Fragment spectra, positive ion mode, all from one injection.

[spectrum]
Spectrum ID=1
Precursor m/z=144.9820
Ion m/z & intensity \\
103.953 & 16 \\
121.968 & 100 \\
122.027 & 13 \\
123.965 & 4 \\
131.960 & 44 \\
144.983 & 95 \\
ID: Likely chromium adduct ion: CrC2H7NO3+. Elutes at 376 s.

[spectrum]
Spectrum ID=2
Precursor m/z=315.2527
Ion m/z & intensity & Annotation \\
98.107 & 23 &  \\
121.101 & 25 & C9H13+ (loss of C9H22O4) \\
149.134 & 17 & C11H17+ (loss of C7H18O4) \\
187.149 & 18 &  \\
205.195 & 44 & C15H25+ (loss of C3H10O4) \\
223.203 & 100 &  \\
224.208 & 22 &  \\
241.217 & 22 & C15H29O2+ (loss of C3H6O2) \\
297.244 & 65 & C18H33O3+ (loss of H2O) \\
298.256 & 25 &  \\
ID: Ion formula C18H35O4+; adduct and structure open. A better scan would help confirm this. Elutes at 383 s.

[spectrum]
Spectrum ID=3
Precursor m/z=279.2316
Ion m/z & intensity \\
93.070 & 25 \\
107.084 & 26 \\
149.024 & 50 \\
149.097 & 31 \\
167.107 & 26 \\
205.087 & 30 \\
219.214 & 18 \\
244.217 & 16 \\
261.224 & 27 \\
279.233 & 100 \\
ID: Ion formula C18H31O2+; adduct and structure open. Elutes at 380 s.

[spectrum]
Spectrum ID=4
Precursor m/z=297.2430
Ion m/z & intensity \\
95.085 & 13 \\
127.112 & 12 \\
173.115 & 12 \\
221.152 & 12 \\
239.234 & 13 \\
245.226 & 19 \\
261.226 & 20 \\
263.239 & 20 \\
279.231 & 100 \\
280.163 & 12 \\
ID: C18H33O3+; most likely C18H32O3 as [M+H]+. No structure assigned. Elutes at 377 s.

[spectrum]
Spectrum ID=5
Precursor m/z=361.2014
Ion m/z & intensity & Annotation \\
89.059 & 11 & C4H9O2+ \\
93.072 & 11 &  \\
149.018 & 8 &  \\
159.069 & 8 &  \\
183.138 & 10 & C11H19O2+ (loss of C5H15NaO3S) \\
231.181 & 12 &  \\
281.247 & 100 & C16H34NaO2+ (loss of SO3) \\
282.250 & 31 &  \\
287.208 & 7 &  \\
343.289 & 8 &  \\
ID: Best ion formula, uncertain: C16H34NaO5S+. This ion alone may not settle the call. Elutes at 376 s.

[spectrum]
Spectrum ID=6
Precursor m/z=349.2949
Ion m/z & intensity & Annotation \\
89.060 & 15 &  \\
133.086 & 9 &  \\
151.104 & 7 &  \\
177.111 & 15 &  \\
195.124 & 59 & C8H19O5+ (loss of C11H22) \\
199.207 & 6 & C13H27O+ (loss of C6H14O4) \\
203.181 & 6 &  \\
227.202 & 18 &  \\
243.233 & 12 & C15H31O2+ (loss of C4H10O3) \\
349.294 & 100 & precursor \\
ID: C19H41O5+; most likely C19H40O5 as [M+H]+. No structure assigned. Class: Organooxygen compounds. Elutes at 379 s.
Structure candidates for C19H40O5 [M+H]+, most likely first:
- 2-[2-[2-(2-undecoxyethoxy)ethoxy]ethoxy]ethanol, CCCCCCCCCCCOCCOCCOCCOCCO 31%
- 2-[2-[2-[2-(3-methyldecoxy)ethoxy]ethoxy]ethoxy]ethanol, CCCCCCCC(C)CCOCCOCCOCCOCCO 6%
- 2-[2-[2-(2-undecan-5-yloxyethoxy)ethoxy]ethoxy]ethanol, CCCCCCC(CCCC)OCCOCCOCCOCCO 5%
- 2-[2-[2-[2-(2-methyldecoxy)ethoxy]ethoxy]ethoxy]ethanol, CCCCCCCCC(C)COCCOCCOCCOCCO 4%
- 2-[2-[2-[2-(5-methyldecoxy)ethoxy]ethoxy]ethoxy]ethanol, CCCCCC(C)CCCCOCCOCCOCCOCCO 3%
- none of these 51%

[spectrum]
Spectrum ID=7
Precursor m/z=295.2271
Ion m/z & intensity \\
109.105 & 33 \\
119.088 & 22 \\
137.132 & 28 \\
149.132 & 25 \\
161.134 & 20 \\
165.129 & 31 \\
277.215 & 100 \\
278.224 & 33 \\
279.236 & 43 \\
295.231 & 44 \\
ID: Ion formula C18H31O3+; adduct and structure open. Elutes at 376 s.

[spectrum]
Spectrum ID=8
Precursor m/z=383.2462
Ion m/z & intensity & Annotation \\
85.102 & 5 & C6H13+ \\
107.070 & 100 & C4H11O3+ \\
108.075 & 6 &  \\
187.027 & 22 & C4H11O6S+ (loss of C14H28) \\
303.289 & 13 & C18H39O3+ (loss of SO3) \\
ID: [M+H]+ of C18H38O6S; probably 2-(2-tetradecoxyethoxy)ethyl hydrogen sulfate, CCCCCCCCCCCCCCOCCOCCOS(=O)(=O)O or a near isomer. Class: Organic sulfuric acids and derivatives. Elutes at 385 s.
Structure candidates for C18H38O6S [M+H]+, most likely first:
- 2-(2-tetradecoxyethoxy)ethyl hydrogen sulfate, CCCCCCCCCCCCCCOCCOCCOS(=O)(=O)O 74%
- none of these 26%

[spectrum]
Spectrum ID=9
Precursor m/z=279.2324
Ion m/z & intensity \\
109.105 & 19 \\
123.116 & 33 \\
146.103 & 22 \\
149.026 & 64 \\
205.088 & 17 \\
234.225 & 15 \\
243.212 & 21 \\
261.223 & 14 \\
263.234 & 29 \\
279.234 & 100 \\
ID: Best ion formula, uncertain: C18H31O2+. Elutes at 383 s.

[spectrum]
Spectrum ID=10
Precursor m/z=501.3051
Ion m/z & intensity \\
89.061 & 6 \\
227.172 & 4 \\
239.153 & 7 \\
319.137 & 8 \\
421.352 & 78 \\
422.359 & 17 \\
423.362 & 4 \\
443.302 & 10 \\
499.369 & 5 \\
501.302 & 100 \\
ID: Ion formula C24H46NaO9+; adduct and structure open. A better scan would help confirm this. Elutes at 382 s.

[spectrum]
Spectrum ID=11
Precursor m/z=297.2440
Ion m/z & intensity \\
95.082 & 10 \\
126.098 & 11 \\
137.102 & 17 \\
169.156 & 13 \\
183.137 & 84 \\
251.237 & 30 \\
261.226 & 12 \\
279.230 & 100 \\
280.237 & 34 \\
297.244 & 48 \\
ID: Best ion formula, uncertain: C18H33O3+. Elutes at 386 s.

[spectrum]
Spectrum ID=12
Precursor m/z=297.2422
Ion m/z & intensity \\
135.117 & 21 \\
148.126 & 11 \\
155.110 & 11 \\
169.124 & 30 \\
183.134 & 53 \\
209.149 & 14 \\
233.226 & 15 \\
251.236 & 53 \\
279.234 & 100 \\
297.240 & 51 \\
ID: Losses from the precursor: H2O to 279.234, CH2O2 to 251.236, CH2O2 + H2O to 233.226. Fragments with one fitting formula: 169.124 C10H17O2+, 135.117 C10H15+. Elutes at 384 s.

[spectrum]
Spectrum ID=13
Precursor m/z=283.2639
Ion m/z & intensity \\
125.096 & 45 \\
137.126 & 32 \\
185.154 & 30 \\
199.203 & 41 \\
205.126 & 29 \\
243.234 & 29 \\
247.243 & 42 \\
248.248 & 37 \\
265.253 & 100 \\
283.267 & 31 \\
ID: Best ion formula, uncertain: C18H35O2+. May be an in-source fragment. Elutes at 385 s.

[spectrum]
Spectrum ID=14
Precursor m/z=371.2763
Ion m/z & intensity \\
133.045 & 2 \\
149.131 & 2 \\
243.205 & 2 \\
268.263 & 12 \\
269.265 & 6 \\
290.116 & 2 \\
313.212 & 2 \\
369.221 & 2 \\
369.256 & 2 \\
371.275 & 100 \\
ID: Best ion formula, uncertain: C19H40NaO5+. This ion alone may not settle the call. Elutes at 381 s.

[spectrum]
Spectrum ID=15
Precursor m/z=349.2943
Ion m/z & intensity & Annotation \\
89.062 & 28 &  \\
107.070 & 7 & C4H11O3+ \\
133.084 & 20 &  \\
177.115 & 12 &  \\
195.122 & 67 & C8H19O5+ (loss of C11H22) \\
196.123 & 6 &  \\
227.198 & 6 &  \\
331.219 & 5 &  \\
331.280 & 6 &  \\
349.297 & 100 & precursor \\
ID: C19H41O5+; most likely C19H40O5 as [M+H]+. No structure assigned. Class: Organooxygen compounds. A better scan would help confirm this. Elutes at 381 s.
Structure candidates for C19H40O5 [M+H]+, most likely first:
- 2-[2-[2-(2-undecoxyethoxy)ethoxy]ethoxy]ethanol, CCCCCCCCCCCOCCOCCOCCOCCO 29%
- 2-[2-[2-[2-(5-methyldecoxy)ethoxy]ethoxy]ethoxy]ethanol, CCCCCC(C)CCCCOCCOCCOCCOCCO 12%
- 2-[2-[2-(2-undecan-5-yloxyethoxy)ethoxy]ethoxy]ethanol, CCCCCCC(CCCC)OCCOCCOCCOCCO 4%
- 2-[2-[2-[2-(4-methyldecoxy)ethoxy]ethoxy]ethoxy]ethanol, CCCCCCC(C)CCCOCCOCCOCCOCCO 3%
- 2-[2-[2-[2-(4-ethylnonoxy)ethoxy]ethoxy]ethoxy]ethanol, CCCCCC(CC)CCCOCCOCCOCCOCCO 3%
- none of these 49%

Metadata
Source: Homo sapiens
Instrument: maXis
Preparation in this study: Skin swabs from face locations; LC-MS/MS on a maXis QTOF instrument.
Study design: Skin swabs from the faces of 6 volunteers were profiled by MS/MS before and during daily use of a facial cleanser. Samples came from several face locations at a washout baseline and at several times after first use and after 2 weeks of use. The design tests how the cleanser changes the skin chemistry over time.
Time: day 14, 0 hours after use
Treatment: Colgate facial cleanser
Material: facial skin swab
Project: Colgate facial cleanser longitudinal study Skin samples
